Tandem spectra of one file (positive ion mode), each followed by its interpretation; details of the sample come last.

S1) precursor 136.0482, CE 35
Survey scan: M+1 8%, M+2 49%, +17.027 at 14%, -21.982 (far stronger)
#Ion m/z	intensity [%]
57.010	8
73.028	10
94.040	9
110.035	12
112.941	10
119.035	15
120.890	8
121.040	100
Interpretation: Composition C4H7N3NaO+; not identified further. Another ion of the same compound would help confirm this. Much of the strong signal is not assigned to this ion. It comes off at 73 s.

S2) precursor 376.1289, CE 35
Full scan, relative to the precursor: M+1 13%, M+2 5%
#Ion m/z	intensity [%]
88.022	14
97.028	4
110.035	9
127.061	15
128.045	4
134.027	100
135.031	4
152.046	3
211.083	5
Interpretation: Fragments: 134.027 C4H8NO2S+, 127.061 C4H7N4O+. [M+H]+ of C13H21N5O6S, probably NC(=O)c1ncn(C2OC(CSCCC(N)C(=O)O)C(O)C2O)c1N. Likely class: 5'-deoxyribonucleosides. It comes off at 77 s.
Ranked candidates for C13H21N5O6S [M+H]+: NC(=O)c1ncn(C2OC(CSCCC(N)C(=O)O)C(O)C2O)c1N (0.77); not listed (0.23)

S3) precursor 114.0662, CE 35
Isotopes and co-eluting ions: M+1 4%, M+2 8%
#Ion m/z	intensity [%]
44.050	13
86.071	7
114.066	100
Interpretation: Fragment formulas: 86.071 C3H8N3+, 44.050 C2H6N+. Tentatively Creatinine, CN1CC(=O)NC1=N or a related isomer (C4H7N3O, [M+H]+). It comes off at 79 s.
Ranked candidates for C4H7N3O [M+H]+: Creatinine, CN1CC(=O)NC1=N (0.42); not listed (0.58)

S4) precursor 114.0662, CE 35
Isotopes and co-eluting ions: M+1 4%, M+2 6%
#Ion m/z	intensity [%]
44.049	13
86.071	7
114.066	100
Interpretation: Main product ions: 86.071 C3H8N3+, 44.049 C2H6N+. Tentatively Creatinine, CN1CC(=O)NC1=N or a related isomer (C4H7N3O, [M+H]+). It comes off at 79 s.
Ranked candidates for C4H7N3O [M+H]+: Creatinine, CN1CC(=O)NC1=N (0.42); not listed (0.58)

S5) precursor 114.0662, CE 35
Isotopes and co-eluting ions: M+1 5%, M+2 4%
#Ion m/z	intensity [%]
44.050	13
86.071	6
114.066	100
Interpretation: Fragment formulas: 86.071 C3H8N3+, 44.050 C2H6N+. [M+H]+ of C4H7N3O, probably Creatinine, CN1CC(=O)NC1=N. It comes off at 81 s.
Ranked candidates for C4H7N3O [M+H]+: Creatinine, CN1CC(=O)NC1=N (0.85); not listed (0.15)

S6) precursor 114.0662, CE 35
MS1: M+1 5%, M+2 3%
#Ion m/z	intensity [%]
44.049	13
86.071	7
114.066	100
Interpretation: Fragments: 86.071 C3H8N3+, 44.049 C2H6N+. [M+H]+ of C4H7N3O, probably Creatinine, CN1CC(=O)NC1=N. It comes off at 83 s.
Ranked candidates for C4H7N3O [M+H]+: Creatinine, CN1CC(=O)NC1=N (0.85); not listed (0.15)

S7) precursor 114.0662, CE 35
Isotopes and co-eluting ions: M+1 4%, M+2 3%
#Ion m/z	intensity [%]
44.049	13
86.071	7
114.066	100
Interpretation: Main product ions: 86.071 C3H8N3+, 44.049 C2H6N+. [M+H]+ of C4H7N3O, probably Creatinine, CN1CC(=O)NC1=N. It comes off at 84 s.
Ranked candidates for C4H7N3O [M+H]+: Creatinine, CN1CC(=O)NC1=N (0.85); not listed (0.15)

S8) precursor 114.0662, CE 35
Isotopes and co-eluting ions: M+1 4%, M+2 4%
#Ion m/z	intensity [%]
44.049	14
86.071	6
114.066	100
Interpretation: Peaks explained: 86.071 C3H8N3+, 44.049 C2H6N+. [M+H]+ of C4H7N3O, probably Creatinine, CN1CC(=O)NC1=N. It comes off at 85 s.
Ranked candidates for C4H7N3O [M+H]+: Creatinine, CN1CC(=O)NC1=N (0.85); not listed (0.15)

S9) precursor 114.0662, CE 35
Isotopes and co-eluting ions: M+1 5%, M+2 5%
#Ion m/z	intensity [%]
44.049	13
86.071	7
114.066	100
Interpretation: Fragment formulas: 86.071 C3H8N3+, 44.049 C2H6N+. [M+H]+ of C4H7N3O, probably Creatinine, CN1CC(=O)NC1=N. It comes off at 86 s.
Ranked candidates for C4H7N3O [M+H]+: Creatinine, CN1CC(=O)NC1=N (0.85); not listed (0.15)

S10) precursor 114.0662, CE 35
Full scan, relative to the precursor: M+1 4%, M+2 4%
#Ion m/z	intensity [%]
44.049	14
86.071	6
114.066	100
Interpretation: Fragment formulas: 86.071 C3H8N3+, 44.049 C2H6N+. [M+H]+ of C4H7N3O, probably Creatinine, CN1CC(=O)NC1=N. It comes off at 88 s.
Ranked candidates for C4H7N3O [M+H]+: Creatinine, CN1CC(=O)NC1=N (0.85); not listed (0.15)

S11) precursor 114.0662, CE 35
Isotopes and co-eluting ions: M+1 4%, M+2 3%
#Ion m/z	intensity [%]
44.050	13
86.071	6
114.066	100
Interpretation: Main product ions: 86.071 C3H8N3+, 44.050 C2H6N+. [M+H]+ of C4H7N3O, probably Creatinine, CN1CC(=O)NC1=N. It comes off at 89 s.
Ranked candidates for C4H7N3O [M+H]+: Creatinine, CN1CC(=O)NC1=N (0.85); not listed (0.15)

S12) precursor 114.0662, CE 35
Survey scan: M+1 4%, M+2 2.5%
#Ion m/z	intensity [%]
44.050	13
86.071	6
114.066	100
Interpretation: Fragments: 86.071 C3H8N3+, 44.050 C2H6N+. [M+H]+ of C4H7N3O, probably Creatinine, CN1CC(=O)NC1=N. It comes off at 90 s.
Ranked candidates for C4H7N3O [M+H]+: Creatinine, CN1CC(=O)NC1=N (0.85); not listed (0.15)

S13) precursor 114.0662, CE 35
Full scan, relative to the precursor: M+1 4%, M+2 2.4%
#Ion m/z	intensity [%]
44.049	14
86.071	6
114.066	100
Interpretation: Fragments: 86.071 C3H8N3+, 44.049 C2H6N+. [M+H]+ of C4H7N3O, probably Creatinine, CN1CC(=O)NC1=N. It comes off at 91 s.
Ranked candidates for C4H7N3O [M+H]+: Creatinine, CN1CC(=O)NC1=N (0.85); not listed (0.15)

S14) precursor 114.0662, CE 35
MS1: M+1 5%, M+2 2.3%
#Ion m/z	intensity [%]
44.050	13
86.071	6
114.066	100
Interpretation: Peaks explained: 86.071 C3H8N3+, 44.050 C2H6N+. [M+H]+ of C4H7N3O, probably Creatinine, CN1CC(=O)NC1=N. It comes off at 92 s.
Ranked candidates for C4H7N3O [M+H]+: Creatinine, CN1CC(=O)NC1=N (0.85); not listed (0.15)

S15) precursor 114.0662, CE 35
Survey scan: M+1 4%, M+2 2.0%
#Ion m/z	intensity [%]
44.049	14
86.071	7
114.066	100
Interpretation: [M+H]+ of C4H7N3O, probably Creatinine, CN1CC(=O)NC1=N. It comes off at 93 s.
Ranked candidates for C4H7N3O [M+H]+: Creatinine, CN1CC(=O)NC1=N (0.85); not listed (0.15)

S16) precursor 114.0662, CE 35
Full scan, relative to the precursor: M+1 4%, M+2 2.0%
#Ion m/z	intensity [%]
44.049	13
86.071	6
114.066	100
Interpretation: Peaks explained: 86.071 C3H8N3+, 44.049 C2H6N+. [M+H]+ of C4H7N3O, probably Creatinine, CN1CC(=O)NC1=N. It comes off at 94 s.
Ranked candidates for C4H7N3O [M+H]+: Creatinine, CN1CC(=O)NC1=N (0.85); not listed (0.15)

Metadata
MS platform: Thermo Orbitrap Exploris 480
Sample: run type: pooled QC; material: Urine; chromatography: Reversed phase; ACQUITY UPLC HSS C18 (100 x 2.1mm,1.8um)
Title: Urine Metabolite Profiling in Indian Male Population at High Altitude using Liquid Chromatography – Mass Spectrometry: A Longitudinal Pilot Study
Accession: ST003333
